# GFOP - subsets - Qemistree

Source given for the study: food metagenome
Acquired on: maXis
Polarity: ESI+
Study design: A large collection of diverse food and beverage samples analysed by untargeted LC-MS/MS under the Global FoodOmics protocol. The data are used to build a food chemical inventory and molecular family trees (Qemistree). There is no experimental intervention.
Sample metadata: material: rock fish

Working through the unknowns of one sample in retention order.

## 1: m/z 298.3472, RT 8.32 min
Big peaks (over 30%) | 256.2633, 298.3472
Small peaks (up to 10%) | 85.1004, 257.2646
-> Ion formula probably C20H44N+. A better scan would help confirm this.

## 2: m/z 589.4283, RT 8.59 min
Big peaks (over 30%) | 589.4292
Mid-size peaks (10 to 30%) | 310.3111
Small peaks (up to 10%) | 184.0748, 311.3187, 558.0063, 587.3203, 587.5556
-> Ion formula probably C30H62NaO9+. This ion alone may not settle the call.

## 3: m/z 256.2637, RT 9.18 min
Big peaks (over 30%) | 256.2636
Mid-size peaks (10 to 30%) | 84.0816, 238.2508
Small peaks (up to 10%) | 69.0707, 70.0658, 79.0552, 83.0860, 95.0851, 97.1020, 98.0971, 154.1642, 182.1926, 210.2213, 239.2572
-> Composition C16H34NO+; not identified further. A better scan would help confirm this.

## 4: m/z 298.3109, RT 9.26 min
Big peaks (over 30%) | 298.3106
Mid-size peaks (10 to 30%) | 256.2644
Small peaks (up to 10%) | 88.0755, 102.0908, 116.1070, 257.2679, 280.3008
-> Composition C19H40NO+; not identified further. A better scan would help confirm this.

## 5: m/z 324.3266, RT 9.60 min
Big peaks (over 30%) | 324.3251 [C21H42NO+ (precursor)]
Mid-size peaks (10 to 30%) | 306.3150 [C21H40N+ (H2O lost)]
Small peaks (up to 10%) | 307.3201, 322.3112
-> C21H42NO+; most likely C21H41NO as [M+H]+. No structure assigned.

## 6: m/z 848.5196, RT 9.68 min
Big peaks (over 30%) | 146.9815 [C2H5NaO4P+], 184.0730, 665.4547, 666.4579, 789.4465 [C45H67NaO8P+ (C3H9N lost)], 848.5189 [C48H76NNaO8P+ (precursor)]
Mid-size peaks (10 to 30%) | 643.4724 [C43H63O4+], 667.4600, 790.4486
Small peaks (up to 10%) | 86.0969 [C5H12N+], 185.0763, 359.2590, 487.2220, 644.4764, 791.4563, 830.5691, 831.5741
-> Probably PC 40:10, C48H76NO8P, as [M+Na]+.

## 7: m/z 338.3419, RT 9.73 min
Big peaks (over 30%) | 83.0858 [C6H11+], 95.0855 [C7H11+], 97.0647 [C6H9O+], 97.1010 [C7H13+], 100.0756 [C5H10NO+], 107.0846 [C8H11+], 109.1013 [C8H13+], 111.0802 [C7H11O+], 111.1161 [C8H15+], 114.0910 [C6H12NO+], 121.1010 [C9H13+], 125.0955 [C8H13O+], 128.1073 [C7H14NO+], 135.1161 [C10H15+], 149.1322 [C11H17+], 303.3047 [C22H39+ (H2O + NH3 lost)], 321.3157 [C22H41O+ (NH3 lost)], 338.3417 [C22H44NO+ (precursor)]
-> C22H44NO+; most likely C22H43NO as [M+H]+. No structure assigned. Class: Fatty Acyls.

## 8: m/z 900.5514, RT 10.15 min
Big peaks (over 30%) | 146.9815 [C2H5NaO4P+], 717.4854, 718.4882, 841.4766 [C49H71NaO8P+ (C3H9N lost)], 842.4819 [C49H72NaO8P+•], 900.5502 [C52H80NNaO8P+ (precursor)]
Mid-size peaks (10 to 30%) | 695.5033 [C47H67O4+], 719.4919
Small peaks (up to 10%) | 86.0960 [C5H12N+], 184.0736, 513.2386, 550.3292, 696.5062 [C41H72NNaO4P+], 843.4865
-> Probably PC 44:12, C52H80NO8P, as [M+Na]+.

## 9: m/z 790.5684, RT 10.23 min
Big peaks (over 30%) | 184.0733, 647.5041 [C43H67O4+]
Mid-size peaks (10 to 30%) | 648.5069
Small peaks (up to 10%) | 185.0768, 196.0732, 649.5101, 651.5339 [C43H71O4+], 790.5729 [C44H82NNaO7P+ (precursor)]
-> Ion formula probably C44H82NNaO7P+. A better scan would help confirm this.

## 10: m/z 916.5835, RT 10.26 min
Big peaks (over 30%) | 733.5168, 734.5211, 857.5084 [C50H75NaO8P+ (C3H9N lost)], 858.5129 [C50H76NaO8P+•], 916.5839 [C53H84NNaO8P+ (precursor)]
Mid-size peaks (10 to 30%) | 184.0742, 735.5200, 859.5135
Small peaks (up to 10%) | 86.0963 [C5H12N+], 131.0859, 145.0988, 146.9808 [C2H5NaO4P+], 296.0537 [C16H10NO5+], 399.2869, 550.3275, 711.5361
-> C53H84NNaO8P+; most likely C53H84NO8P as [M+Na]+. No structure assigned.

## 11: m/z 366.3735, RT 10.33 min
Big peaks (over 30%) | 144.1380 [C8H18NO+], 366.3775
Mid-size peaks (10 to 30%) | 69.0702 [C5H9+], 79.0550 [C6H7+], 81.0702 [C6H9+], 83.0849 [C6H11+], 97.0648 [C6H9O+], 97.1012 [C7H13+], 107.0861 [C8H11+], 111.0802 [C7H11O+], 111.1167 [C8H15+], 114.0887, 121.1002 [C9H13+], 128.1118, 135.1163 [C10H15+], 139.1078, 149.1308, 349.3449 [C24H45O+ (NH3 lost)]
-> Probably FA 24:1 amide, C24H47NO, as [M+H]+.

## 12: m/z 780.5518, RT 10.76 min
Big peaks (over 30%) | 184.0732
Mid-size peaks (10 to 30%) | 146.9814 [C2H5NaO4P+], 780.5508 [C42H80NNaO8P+ (precursor)]
Small peaks (up to 10%) | 185.0766, 575.5046, 597.4864, 598.4912, 721.4778 [C39H71NaO8P+ (C3H9N lost)], 722.4810, 778.5380
-> Ion formula probably C42H80NNaO8P+.

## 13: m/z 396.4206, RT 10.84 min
Big peaks (over 30%) | 396.4209 [C26H54NO+ (precursor)]
Mid-size peaks (10 to 30%) | 172.1687 [C10H22NO+]
Small peaks (up to 10%) | 88.0751 [C4H10NO+], 102.0914 [C5H12NO+], 173.1707, 200.2017, 201.2059, 228.2316 [C14H30NO+], 256.2638 [C16H34NO+], 284.2964, 312.3272
-> Tentatively N-octyloctadecanamide, CCCCCCCCCCCCCCCCCC(=O)NCCCCCCCC or a related isomer (C26H53NO, [M+H]+). Class: Fatty Acyls.
Possible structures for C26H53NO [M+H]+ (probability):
N-octyloctadecanamide, CCCCCCCCCCCCCCCCCC(=O)NCCCCCCCC, p=13%
N-hexadecyldecanamide, CCCCCCCCCCCCCCCCNC(=O)CCCCCCCCC, p=12%
16-methyl-N-octylheptadecanamide, CCCCCCCCNC(=O)CCCCCCCCCCCCCCC(C)C, p=7%
N,N-dioctyldecanamide, CCCCCCCCCC(=O)N(CCCCCCCC)CCCCCCCC, p=4%
other, p=64%

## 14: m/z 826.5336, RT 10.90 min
Big peaks (over 30%) | 184.0734, 643.4682, 767.4616 [C43H69NaO8P+ (C3H9N lost)], 826.5348 [C46H78NNaO8P+ (precursor)]
Mid-size peaks (10 to 30%) | 146.9819 [C2H5NaO4P+], 644.4727, 768.4665 [C43H70NaO8P+•]
Small peaks (up to 10%) | 86.0977, 185.0786, 621.4835, 622.4904, 645.4830, 769.4623
-> Ion formula probably C46H78NNaO8P+. This ion alone may not settle the call.

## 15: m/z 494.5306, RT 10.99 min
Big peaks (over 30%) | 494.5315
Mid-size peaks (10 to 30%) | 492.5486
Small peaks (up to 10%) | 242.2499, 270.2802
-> Likely inorganic or metal-containing ion. A better scan would help confirm this.

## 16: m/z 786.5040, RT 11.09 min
Big peaks (over 30%) | 645.4854, 649.5187 [C39H72NO4P+•], 786.5055 [C43H74NNaO8P+ (precursor)]
Mid-size peaks (10 to 30%) | 164.0078 [C2H8NNaO4P+], 184.0730, 623.5038 [C41H67O4+], 646.4895, 650.5228, 743.4626 [C41H69NaO8P+ (C2H5N lost)]
Small peaks (up to 10%) | 120.9656, 265.2542, 339.2901 [C21H39O3+], 354.2787, 385.2747, 624.5057, 647.4911, 744.4664
-> Ion formula probably C43H74NNaO8P+.

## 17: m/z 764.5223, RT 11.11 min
Big peaks (over 30%) | 623.5035 [C41H67O4+], 624.5071
Mid-size peaks (10 to 30%) | 625.5101
Small peaks (up to 10%) | 184.0731, 239.2366 [C16H31O+], 313.2740 [C19H37O3+], 354.2798 [C24H36NO+], 385.2754
-> Composition C43H75NO8P+; not identified further. A better scan would help confirm this.

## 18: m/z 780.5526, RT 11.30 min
Big peaks (over 30%) | 184.0731
Mid-size peaks (10 to 30%) | 146.9810 [C2H5NaO4P+], 575.5039 [C37H67O4+], 597.4880 [C39H65O4+], 645.4877 [C39H68NO4P+•], 721.4769 [C39H71NaO8P+ (C3H9N lost)], 780.5548 [C42H80NNaO8P+ (precursor)]
Small peaks (up to 10%) | 86.0965, 120.9664, 164.0083, 185.0741, 576.5038, 598.4902, 623.4988, 722.4882, 743.4622, 778.5434
-> Ion formula probably C42H80NNaO8P+.

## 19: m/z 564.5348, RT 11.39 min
Big peaks (over 30%) | 208.2058 [C14H26N+]
Mid-size peaks (10 to 30%) | 196.2064 [C13H26N+], 209.2100, 226.2170 [C14H28NO+]
Small peaks (up to 10%) | 546.5270
-> A weak lead: Cer 36:2;O2, C36H69NO3, [M+H]+.

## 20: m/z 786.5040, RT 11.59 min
Big peaks (over 30%) | 649.5197 [C39H72NO4P+•]
Mid-size peaks (10 to 30%) | 184.0734, 645.4863, 650.5230, 786.5059 [C43H74NNaO8P+ (precursor)]
Small peaks (up to 10%) | 120.9664, 164.0075 [C2H8NNaO4P+], 265.2525 [C18H33O+], 339.2913, 354.2779, 385.2689, 623.5049, 646.4880, 743.4569, 744.4647
-> Ion formula probably C43H74NNaO8P+.

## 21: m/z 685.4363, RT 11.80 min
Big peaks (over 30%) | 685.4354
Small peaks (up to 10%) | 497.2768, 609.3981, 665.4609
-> Ion formula probably C42H63NaO4P+. This ion alone may not settle the call.

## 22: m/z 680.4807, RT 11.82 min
Big peaks (over 30%) | 495.2659 [C30H40O4P+], 551.3278 [C34H48O4P+], 552.3320, 607.3911 [C38H56O4P+ (C4H11N lost)], 608.3951, 663.4531 [C42H64O4P+ (NH3 lost)]
Mid-size peaks (10 to 30%) | 439.2059, 496.2683, 664.4570
Small peaks (up to 10%) | 440.2059, 497.2700, 553.3357, 609.3992, 665.4636
-> [M+NH4]+ of C42H63O4P, probably Tris(2,4-di-tert-butylphenyl)phosphate, CC(C)(C)c1ccc(OP(=O)(Oc2ccc(C(C)(C)C)cc2C(C)(C)C)Oc2ccc(C(C)(C)C)cc2C(C)(C)C)c(C(C)(C)C)c1. Class: Organic phosphoric acids and derivatives.
Possible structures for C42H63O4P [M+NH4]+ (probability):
Tris(2,4-di-tert-butylphenyl)phosphate, CC(C)(C)c1ccc(OP(=O)(Oc2ccc(C(C)(C)C)cc2C(C)(C)C)Oc2ccc(C(C)(C)C)cc2C(C)(C)C)c(C(C)(C)C)c1, p=80%
other, p=20%

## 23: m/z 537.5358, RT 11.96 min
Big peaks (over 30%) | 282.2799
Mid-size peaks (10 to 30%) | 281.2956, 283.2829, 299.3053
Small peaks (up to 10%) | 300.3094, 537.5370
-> Composition C34H69N2O2+; not identified further.

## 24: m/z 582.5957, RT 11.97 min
Big peaks (over 30%) | 282.2787 [C18H36NO+], 299.3069
Mid-size peaks (10 to 30%) | 281.2961, 283.2839, 537.5356 [C34H69N2O2+ (C2H7N lost)]
Small peaks (up to 10%) | 76.0755, 254.2463, 300.3112, 538.5443
-> Ion formula probably C36H76N3O2+.
Possible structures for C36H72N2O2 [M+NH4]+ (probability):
N-[2-(hexadecanoylamino)ethyl]octadecanamide, CCCCCCCCCCCCCCCCCC(=O)NCCNC(=O)CCCCCCCCCCCCCCC, p=48%
other, p=52%

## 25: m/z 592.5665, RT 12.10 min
Big peaks (over 30%) | 208.2061 [C14H26N+]
Mid-size peaks (10 to 30%) | 196.2060 [C13H26N+], 209.2090, 226.2168 [C14H28NO+]
Small peaks (up to 10%) | 227.2191, 574.5573, 575.5599
-> A weak lead: Cer 38:2;O2, C38H73NO3, [M+H]+.
